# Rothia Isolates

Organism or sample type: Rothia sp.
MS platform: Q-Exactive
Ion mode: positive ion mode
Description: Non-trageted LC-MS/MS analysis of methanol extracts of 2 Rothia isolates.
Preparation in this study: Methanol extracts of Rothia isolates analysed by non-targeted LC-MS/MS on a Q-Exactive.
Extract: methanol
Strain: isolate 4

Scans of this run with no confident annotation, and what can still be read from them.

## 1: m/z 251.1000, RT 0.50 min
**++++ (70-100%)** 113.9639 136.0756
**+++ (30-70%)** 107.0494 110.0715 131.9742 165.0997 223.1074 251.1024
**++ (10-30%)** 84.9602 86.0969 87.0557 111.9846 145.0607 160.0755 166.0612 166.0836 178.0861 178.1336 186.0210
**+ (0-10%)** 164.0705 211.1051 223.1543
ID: Precursor loses C3H2O3 to 165.0997. Small ions: 145.0607 C5H9N2O3+, 136.0756 C8H10NO+, 110.0715 C5H8N3+, 107.0494 C7H7O+, 87.0557 C3H7N2O+, 86.0969 C5H12N+. Commonly read as 136.0756 (tyrosine immonium), 110.0715 (histidine immonium), 86.0969 (leucine or isoleucine immonium), though other structures fit. No formula scored well. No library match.

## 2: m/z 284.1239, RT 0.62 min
**++++ (70-100%)** 116.0708 [C5H10NO2+]
**++ (10-30%)** 84.0449 [C4H6NO+] 173.0920 [C7H13N2O3+]
**+ (0-10%)** 117.0742 141.0657 [C6H9N2O2+] 169.0606 [C7H9N2O3+]
ID: Tentatively O=C1CCC(C(=O)NCC(=O)N2CCCC2C(=O)O)N1 or a related isomer (C12H17N3O5, [M+H]+).
Structure candidates for C12H17N3O5 [M+H]+, most likely first: O=C1CCC(C(=O)NCC(=O)N2CCCC2C(=O)O)N1, p=60% | Cyclopetide 2, O=C(O)CCC1N=C(O)C2CCCN2C(=O)CN=C1O, p=5% | other, p=35%

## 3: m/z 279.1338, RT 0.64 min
**++++ (70-100%)** 120.0809 [C8H10N+] 132.0656 [C5H10NO3+]
**+++ (30-70%)** 116.0708 [C5H10NO2+] 136.0757 [C8H10NO+]
**++ (10-30%)** 84.0449 [C4H6NO+] 86.0605 [C4H8NO+] 104.0532 133.0318 150.0582 279.1338 [C14H19N2O4+ precursor]
**+ (0-10%)** 84.0813 [C5H10N+] 86.0969 [C5H12N+] 107.0495 [C7H7O+] 121.0843 130.0499 [C5H8NO3+] 133.0691 149.0233 [C8H5O3+] 167.0816 [C8H11N2O2+] 215.0847 261.0869 261.1506 269.0602
ID: Tentatively NC(Cc1ccccc1)C(=O)N1CC(O)CC1C(=O)O or a related isomer (C14H18N2O4, [M+H]+). Class: Carboxylic acids and derivatives.
Structure candidates for C14H18N2O4 [M+H]+, most likely first: NC(Cc1ccccc1)C(=O)N1CC(O)CC1C(=O)O, p=58% | other, p=42%

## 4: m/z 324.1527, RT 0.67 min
**++++ (70-100%)** 324.1525 [C13H23N3NaO5+ precursor]
**+++ (30-70%)** 116.0708 [C5H10NO2+] 154.0473 [C5H9NNaO3+] 211.1052 [C8H16N2NaO3+]
**++ (10-30%)** 181.0969 [C9H13N2O2+]
**+ (0-10%)** 84.0449 [C4H6NO+] 84.0813 [C5H10N+] 86.0605 [C4H8NO+] 86.0969 [C5H12N+] 98.0227 [C4H4NO2+] 129.1024 [C6H13N2O+] 155.0508 162.0218 182.1026 183.1517 209.0918 [C10H13N2O3+] 211.1473 212.1084 213.1232 [C10H17N2O3+] 217.1073 [C10H17O5+] 275.0950 283.0368
ID: C13H23N3NaO5+; most likely C13H23N3O5 as [M+Na]+. No structure assigned. Class: Carboxylic acids and derivatives. Another ion of the same compound would help confirm this.

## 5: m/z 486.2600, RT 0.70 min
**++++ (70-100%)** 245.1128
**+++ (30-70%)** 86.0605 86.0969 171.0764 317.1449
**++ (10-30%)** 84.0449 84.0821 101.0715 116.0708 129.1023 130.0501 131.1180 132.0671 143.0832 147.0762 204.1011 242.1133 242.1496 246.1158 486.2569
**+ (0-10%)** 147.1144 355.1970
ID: Small ions: 171.0764 C7H11N2O3+, 147.0762 C5H11N2O3+, 131.1180 C6H15N2O+, 130.0501 C5H8NO3+, 129.1023 C6H13N2O+, 116.0708 C5H10NO2+, 101.0715 C4H9N2O+, 86.0969 C5H12N+, 86.0605 C4H8NO+, 84.0449 C4H6NO+. Commonly read as 86.0969 (leucine or isoleucine immonium), though other structures fit. No formula scored well. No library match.

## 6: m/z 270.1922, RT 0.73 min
**++++ (70-100%)** 211.1438 [C11H19N2O2+] 270.1920 [C12H24N5O2+ precursor]
**++ (10-30%)** 183.1490 [C10H19N2O+] 212.1471 253.1654 [C12H21N4O2+]
**+ (0-10%)** 98.0603 [C5H8NO+] 184.1525
ID: Tentatively cyclo(L-Leu-Arg), CC(C)CC1NC(=O)C(CCCNC(=N)N)NC1=O or a related isomer (C12H23N5O2, [M+H]+). Class: Carboxylic acids and derivatives.
Structure candidates for C12H23N5O2 [M+H]+, most likely first: cyclo(L-Leu-Arg), CC(C)CC1NC(=O)C(CCCNC(=N)N)NC1=O, p=36% | CCC(C)C1NC(=O)C(CCCNC(=N)N)NC1=O (in silico), p=8% | other, p=56%

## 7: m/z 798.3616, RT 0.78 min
**++++ (70-100%)** 454.2292
**+++ (30-70%)** 127.0868 [C6H11N2O+] 155.0816 [C7H11N2O2+] 187.1073 [C8H15N2O3+]
**++ (10-30%)** 116.0717 244.1290 [C10H18N3O4+] 268.1334 [C17H18NO2+] 284.1283 [C17H18NO3+] 357.1833 455.2343 511.2600 612.2957 798.3665 [C33H52N9O14+ precursor]
**+ (0-10%)** 84.0454 86.0612 142.0508 [C6H8NO3+] 171.0782 187.0732 [C8H7N6+] 211.1096
ID: C33H52N9O14+; most likely C33H51N9O14 as [M+H]+. No structure assigned.

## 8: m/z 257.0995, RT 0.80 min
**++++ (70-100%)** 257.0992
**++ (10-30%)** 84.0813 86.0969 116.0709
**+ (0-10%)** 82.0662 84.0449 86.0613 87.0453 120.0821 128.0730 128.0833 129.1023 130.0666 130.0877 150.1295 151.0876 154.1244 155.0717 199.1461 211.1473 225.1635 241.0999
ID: Small ions: 116.0709 C5H10NO2+, 86.0969 C5H12N+, 84.0813 C5H10N+, 84.0449 C4H6NO+. Commonly read as 86.0969 (leucine or isoleucine immonium), 84.0813 (lysine or pipecolate immonium), 84.0449 (glutamate or glutamine fragment), though other structures fit. No formula scored well. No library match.

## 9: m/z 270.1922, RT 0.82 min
**++++ (70-100%)** 211.1439 [C11H19N2O2+] 270.1921 [C12H24N5O2+ precursor]
**++ (10-30%)** 183.1490 [C10H19N2O+] 212.1472 253.1655 [C12H21N4O2+]
**+ (0-10%)** 98.0604 [C5H8NO+]
ID: Tentatively cyclo(L-Leu-Arg), CC(C)CC1NC(=O)C(CCCNC(=N)N)NC1=O or a related isomer (C12H23N5O2, [M+H]+). Class: Carboxylic acids and derivatives.
Structure candidates for C12H23N5O2 [M+H]+, most likely first: cyclo(L-Leu-Arg), CC(C)CC1NC(=O)C(CCCNC(=N)N)NC1=O, p=36% | CCC(C)C1NC(=O)C(CCCNC(=N)N)NC1=O (in silico), p=8% | other, p=56%

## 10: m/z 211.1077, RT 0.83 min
**++++ (70-100%)** 130.0863 [C6H12NO2+] 141.1022 [C7H13N2O+]
**+++ (30-70%)** 84.0449 [C4H6NO+] 183.1127 [C9H15N2O2+] 211.1075 [C10H15N2O3+ precursor]
**++ (10-30%)** 85.0401 [C3H5N2O+] 113.1076 [C6H13N2+] 155.1178 [C8H15N2O+] 169.0970 [C8H13N2O2+] 171.1127
**+ (0-10%)** 82.0656 [C5H8N+] 86.0605 [C4H8NO+] 86.0970 [C5H12N+] 96.0812 [C6H10N+] 113.0348 [C4H5N2O2+] 114.0552 [C5H8NO2+] 124.0758 [C7H10NO+] 138.0912 [C8H12NO+] 142.1060 167.1178 [C9H15N2O+] 183.1484 184.1164
ID: Tentative composition C10H15N2O3+. Class: Carboxylic acids and derivatives.

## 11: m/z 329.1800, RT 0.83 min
**++++ (70-100%)** 116.0708 [C5H10NO2+]
**+++ (30-70%)** 186.1235 [C8H16N3O2+]
**++ (10-30%)** 86.0970 [C5H12N+] 141.1040 169.0972 [C8H13N2O2+] 187.1102 [C11H13N3+•] 214.1183 [C9H16N3O3+]
**+ (0-10%)** 84.0812 [C5H10N+] 86.0606 [C4H8NO+] 117.0741 127.0866 [C6H11N2O+] 129.1038 132.0672 187.1292 217.1184 [C9H17N2O4+] 284.0910 302.1026 308.0717
ID: Tentative composition C14H25N4O5+.

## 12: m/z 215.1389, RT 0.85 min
**++++ (70-100%)** 215.1390 [C10H19N2O3+ precursor]
**++ (10-30%)** 111.0444 [C6H7O2+] 155.0701 [C8H11O3+] 169.1334 [C9H17N2O+] 173.0808
**+ (0-10%)** 83.0497 [C5H7O+] 84.0458 84.0812 [C5H10N+] 86.0613 86.0969 [C5H12N+] 87.0454 101.0600 [C5H9O2+] 116.0723 118.0864 [C5H12NO2+] 129.0546 [C6H9O3+] 129.1039 141.1040 157.0259 172.0702 193.9504 197.1284 [C10H17N2O2+] 199.0983
ID: C10H19N2O3+; most likely C10H18N2O3 as [M+H]+. No structure assigned.

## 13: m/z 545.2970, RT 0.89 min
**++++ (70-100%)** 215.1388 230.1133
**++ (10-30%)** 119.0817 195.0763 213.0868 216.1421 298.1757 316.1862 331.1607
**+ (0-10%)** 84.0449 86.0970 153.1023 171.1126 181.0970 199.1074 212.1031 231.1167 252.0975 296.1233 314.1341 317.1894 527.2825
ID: Small ions: 171.1126 C8H15N2O2+, 153.1023 C8H13N2O+, 119.0817 C4H11N2O2+, 86.0970 C5H12N+, 84.0449 C4H6NO+. Candidate ion formulas, none certain: C28H41N4O7+, score 0.44. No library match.

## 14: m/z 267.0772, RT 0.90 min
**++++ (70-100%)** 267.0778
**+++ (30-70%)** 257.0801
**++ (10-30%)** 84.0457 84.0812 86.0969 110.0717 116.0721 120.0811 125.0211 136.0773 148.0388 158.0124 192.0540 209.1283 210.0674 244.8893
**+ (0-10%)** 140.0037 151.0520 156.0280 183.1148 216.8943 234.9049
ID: Ion formula C10H16N2NaO3S+; adduct and structure open. Another ion of the same compound would help confirm this.

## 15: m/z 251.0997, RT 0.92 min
**++++ (70-100%)** 251.0996 [C10H16N2NaO4+ precursor]
**++ (10-30%)** 152.0317 [C5H7NNaO3+]
**+ (0-10%)** 86.0969 [C5H12N+] 104.1075 [C5H14NO+] 120.0822 153.0350 206.1206 208.0998 217.1067 228.9171
ID: C10H16N2NaO4+; most likely C10H16N2O4 as [M+Na]+. No structure assigned. Class: Carboxylic acids and derivatives. This scan alone may not settle the call.
Structure candidates for C10H16N2O4 [M+Na]+, most likely first: Pyroglutamylvaline, CC(C)C(NC(=O)C1CCC(=O)N1)C(=O)O, p=11% | 3-(3,6-dioxo-5-propan-2-ylpiperazin-2-yl)propanoic acid, CC(C)C1NC(=O)C(CCC(=O)O)NC1=O, p=5% | other, p=84%
